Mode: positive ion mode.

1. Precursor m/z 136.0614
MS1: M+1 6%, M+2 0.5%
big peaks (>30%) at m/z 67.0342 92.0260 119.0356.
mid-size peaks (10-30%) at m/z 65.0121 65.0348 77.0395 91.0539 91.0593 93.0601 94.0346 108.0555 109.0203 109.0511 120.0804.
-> Composition C5H6N5+; not identified further. Retention time: 1.6 min.

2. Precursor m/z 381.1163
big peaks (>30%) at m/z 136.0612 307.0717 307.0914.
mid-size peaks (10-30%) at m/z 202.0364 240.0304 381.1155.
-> Best ion formula, uncertain: C17H18N4NaO5+. Another ion of the same compound would help confirm this. Retention time: 1.6 min.
Fragment ions: 381.1155 precursor | 307.0717 C17H11N2O4+ | 136.0612 C4H10NO4+

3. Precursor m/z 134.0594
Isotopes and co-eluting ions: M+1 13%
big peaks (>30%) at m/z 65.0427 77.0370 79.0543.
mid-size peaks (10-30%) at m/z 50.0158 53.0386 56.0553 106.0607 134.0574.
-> Best ion formula, uncertain: C8H8NO+. This scan alone may not settle the call. Retention time: 1.6 min.
Fragment ions: 79.0543 C6H7+ | 77.0370 C6H5+ | 53.0386 C4H5+

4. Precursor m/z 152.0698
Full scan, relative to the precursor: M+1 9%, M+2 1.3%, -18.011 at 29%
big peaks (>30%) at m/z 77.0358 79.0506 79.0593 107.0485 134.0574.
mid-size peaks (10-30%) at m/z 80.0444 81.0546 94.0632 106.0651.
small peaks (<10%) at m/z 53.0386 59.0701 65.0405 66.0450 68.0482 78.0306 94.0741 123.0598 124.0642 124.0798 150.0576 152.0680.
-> Ion C8H10NO2+, likely [M+H]+ of C8H9NO2; structure open. Much of the strong signal is not assigned to this ion. Retention time: 1.6 min.

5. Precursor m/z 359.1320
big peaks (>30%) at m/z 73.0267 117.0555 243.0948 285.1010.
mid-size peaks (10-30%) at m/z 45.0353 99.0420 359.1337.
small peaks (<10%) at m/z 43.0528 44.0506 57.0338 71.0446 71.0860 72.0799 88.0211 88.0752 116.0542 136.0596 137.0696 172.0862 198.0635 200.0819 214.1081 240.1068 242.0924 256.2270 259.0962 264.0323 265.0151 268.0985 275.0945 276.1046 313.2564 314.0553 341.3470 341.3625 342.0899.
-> Best ion formula, uncertain: C17H19N4O5+. This scan alone may not settle the call. Retention time: 1.6 min.
Ranked candidates: 0.09 CC(=O)C(O)C(O)Cn1c2nc(=O)[nH]c(=O)c-2nc2cc(C)c(C)cc21 as [M+H]+ | 0.08 Cc1cc2nc3c(=O)[nH]c(=O)nc-3n(CC3OCC(O)C3O)c2cc1C as [M+H]+ | 0.03 Riboflavin, Cc1cc2nc3c(=O)[nH]c(=O)nc-3n(CC(O)C(O)C(O)CO)c2cc1C as [M+H-H2O]+ | 0.80 none of these
Fragment ions: 359.1337 precursor | 242.0924 C13H12N3O2+ | 200.0819 C11H10N3O+ | 172.0862 C10H10N3+ | 137.0696 C7H9N2O+ | 136.0596 C4H10NO4+ | 117.0555 C5H9O3+ | 88.0752 C4H10NO+ | 72.0799 C4H10N+ | 71.0860 C5H11+ | 57.0338 C3H5O+ | 43.0528 C3H7+

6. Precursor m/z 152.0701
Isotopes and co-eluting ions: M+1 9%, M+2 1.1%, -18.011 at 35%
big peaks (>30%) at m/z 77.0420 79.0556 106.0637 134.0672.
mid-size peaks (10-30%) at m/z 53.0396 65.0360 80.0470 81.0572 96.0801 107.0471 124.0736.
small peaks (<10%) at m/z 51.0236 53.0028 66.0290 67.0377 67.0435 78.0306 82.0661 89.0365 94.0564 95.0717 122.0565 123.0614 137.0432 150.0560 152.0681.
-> Ion C8H10NO2+, likely [M+H]+ of C8H9NO2; structure open. Much of the strong signal is not assigned to this ion. Retention time: 1.6 min.

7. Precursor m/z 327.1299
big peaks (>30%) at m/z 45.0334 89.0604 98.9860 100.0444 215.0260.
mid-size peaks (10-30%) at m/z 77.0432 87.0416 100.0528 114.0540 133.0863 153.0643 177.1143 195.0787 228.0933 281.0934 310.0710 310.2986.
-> Fragments with one fitting formula: 89.0604 C4H9O2+, 45.0334 C2H5O+. No formula scored well. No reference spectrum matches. Retention time: 1.6 min.

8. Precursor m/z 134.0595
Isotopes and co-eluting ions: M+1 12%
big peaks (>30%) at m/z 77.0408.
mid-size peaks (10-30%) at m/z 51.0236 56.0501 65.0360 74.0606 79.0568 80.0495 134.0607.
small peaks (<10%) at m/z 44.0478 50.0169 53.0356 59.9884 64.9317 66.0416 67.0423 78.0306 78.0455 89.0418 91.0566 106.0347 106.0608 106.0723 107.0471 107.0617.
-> Best ion formula, uncertain: C8H8NO+. This scan alone may not settle the call. Much of the strong signal is not assigned to this ion. Retention time: 1.6 min.

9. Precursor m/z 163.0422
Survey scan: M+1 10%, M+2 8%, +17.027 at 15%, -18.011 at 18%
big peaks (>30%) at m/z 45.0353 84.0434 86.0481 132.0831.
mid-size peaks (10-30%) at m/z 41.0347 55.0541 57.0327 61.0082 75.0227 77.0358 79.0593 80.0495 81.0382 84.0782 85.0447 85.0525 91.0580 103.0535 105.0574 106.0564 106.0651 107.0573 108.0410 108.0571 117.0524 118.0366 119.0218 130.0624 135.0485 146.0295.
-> Composition C6H11O3S+; not identified further. Another ion of the same compound would help confirm this. Much of the strong signal is not assigned to this ion. Retention time: 1.6 min.

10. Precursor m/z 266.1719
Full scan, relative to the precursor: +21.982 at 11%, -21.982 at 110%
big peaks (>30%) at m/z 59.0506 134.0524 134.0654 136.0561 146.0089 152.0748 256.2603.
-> Best ion formula, uncertain: C13H25NNaO3+. Another ion of the same compound would help confirm this. Much of the strong signal is not assigned to this ion. Retention time: 1.7 min.

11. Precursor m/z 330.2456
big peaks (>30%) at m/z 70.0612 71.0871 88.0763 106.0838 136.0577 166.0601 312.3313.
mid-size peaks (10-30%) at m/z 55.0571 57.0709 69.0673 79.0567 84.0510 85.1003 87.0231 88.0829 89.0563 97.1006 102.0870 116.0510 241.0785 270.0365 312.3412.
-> Fragments with one fitting formula: 97.1006 C7H13+, 88.0763 C4H10NO+, 85.1003 C6H13+, 57.0709 C4H9+. No formula scored well. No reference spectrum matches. The spectrum may be mixed. Retention time: 1.7 min.

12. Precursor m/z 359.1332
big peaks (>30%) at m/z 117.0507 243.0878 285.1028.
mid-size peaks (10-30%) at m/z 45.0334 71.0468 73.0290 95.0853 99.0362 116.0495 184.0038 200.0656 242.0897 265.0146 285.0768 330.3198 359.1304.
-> Best ion formula, uncertain: C17H19N4O5+. This scan alone may not settle the call. Retention time: 1.7 min.
Ranked candidates: 0.10 CC(=O)C(O)C(O)Cn1c2nc(=O)[nH]c(=O)c-2nc2cc(C)c(C)cc21 as [M+H]+ | 0.10 Cc1cc2nc3c(=O)[nH]c(=O)nc-3n(CC3OCC(O)C3O)c2cc1C as [M+H]+ | 0.03 Riboflavin, Cc1cc2nc3c(=O)[nH]c(=O)nc-3n(CC(O)C(O)C(O)CO)c2cc1C as [M+H-H2O]+ | 0.77 none of these
Fragment ions: 359.1304 precursor | 243.0878 C12H11N4O2+ | 200.0656 C7H10N3O4+ | 116.0495 C8H6N+ | 95.0853 C7H11+ | 73.0290 C3H5O2+ | 45.0334 C2H5O+

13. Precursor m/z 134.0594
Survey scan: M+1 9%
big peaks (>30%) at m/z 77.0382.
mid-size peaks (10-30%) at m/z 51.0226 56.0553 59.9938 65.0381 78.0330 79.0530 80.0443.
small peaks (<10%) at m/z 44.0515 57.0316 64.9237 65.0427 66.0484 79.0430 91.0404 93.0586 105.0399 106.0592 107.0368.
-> Ion C8H8NO+, likely [M+H]+ of C8H7NO; structure open. This scan alone may not settle the call. Retention time: 1.7 min.
Ranked candidates for C8H7NO [M+H]+: 0.26 Isoindolin-1-one, OC1=NCc2ccccc21 | 0.08 2H-1,2-benzoxazine, C1=Cc2ccccc2ON1 | 0.66 none of these
Fragment ions: 79.0530 C6H7+ | 78.0330 C5H4N+ | 77.0382 C6H5+ | 65.0381 C5H5+ | 51.0226 C4H3+

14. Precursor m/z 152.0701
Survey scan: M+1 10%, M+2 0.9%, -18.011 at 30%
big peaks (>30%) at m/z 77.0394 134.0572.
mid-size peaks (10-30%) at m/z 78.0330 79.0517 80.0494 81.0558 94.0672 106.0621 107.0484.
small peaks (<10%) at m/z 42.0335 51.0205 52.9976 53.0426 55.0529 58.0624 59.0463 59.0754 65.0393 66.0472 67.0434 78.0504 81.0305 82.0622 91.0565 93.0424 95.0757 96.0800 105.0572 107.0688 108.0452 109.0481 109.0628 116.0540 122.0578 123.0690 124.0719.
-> Composition C8H10NO2+; not identified further. Retention time: 1.7 min.
Fragment ions: 108.0452 C6H6NO+ | 107.0484 C7H7O+ | 96.0800 C6H10N+ | 80.0494 C5H6N+ | 78.0330 C5H4N+ | 77.0394 C6H5+ | 65.0393 C5H5+

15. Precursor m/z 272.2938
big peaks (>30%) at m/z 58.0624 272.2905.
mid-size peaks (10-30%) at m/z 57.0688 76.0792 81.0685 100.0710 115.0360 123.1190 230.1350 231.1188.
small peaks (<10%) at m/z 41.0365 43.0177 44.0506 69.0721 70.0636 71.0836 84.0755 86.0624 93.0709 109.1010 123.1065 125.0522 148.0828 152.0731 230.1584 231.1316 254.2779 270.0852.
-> Fragments with one fitting formula: 70.0636 C4H8N+, 57.0688 C4H9+, 44.0506 C2H6N+, 43.0177 C2H3O+. No formula scored well. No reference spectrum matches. The spectrum may be mixed. Retention time: 1.7 min.

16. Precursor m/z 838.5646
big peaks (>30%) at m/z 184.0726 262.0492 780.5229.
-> Best ion formula, uncertain: C45H86KNO8P+. Another ion of the same compound would help confirm this. The spectrum may be mixed. Retention time: 1.7 min.
Fragment ions: 780.5229 C42H80KNO7P+

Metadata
Source: Homo sapiens
Acquired on: ABI Sciex 6600 TripleTOF
Material: Cultured cells
Genotype: circLARP2 knockout
Strain: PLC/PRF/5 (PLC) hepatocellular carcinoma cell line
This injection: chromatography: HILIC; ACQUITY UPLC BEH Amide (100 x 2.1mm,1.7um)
Title: A Mammalian Conserved Circular RNA CircLARP2 Regulates Hepatocellular Carcinoma Metastasis and Lipid Metabolism (Part 1)
